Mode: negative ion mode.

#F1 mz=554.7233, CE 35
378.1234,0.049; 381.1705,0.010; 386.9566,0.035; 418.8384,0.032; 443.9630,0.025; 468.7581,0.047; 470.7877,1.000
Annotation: Reads as inorganic or metal-containing ion. RT = 663 s

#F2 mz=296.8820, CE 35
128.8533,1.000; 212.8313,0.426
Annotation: Reads as inorganic or metal-containing ion. This scan alone may not settle the call. RT = 665 s

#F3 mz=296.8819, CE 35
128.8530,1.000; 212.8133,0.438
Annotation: Reads as inorganic or metal-containing ion. This scan alone may not settle the call. RT = 664 s

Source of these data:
Listed for the study as a whole: Petroselinum crispum, blank sample
Mass spectrometer: LTQ-FT (Thermo Fisher Scientific)
Run details: tissue: root; treatment: cultivation shelf grown; organism: Petroselinum crispum
Project: LC-MS analysis of parsley
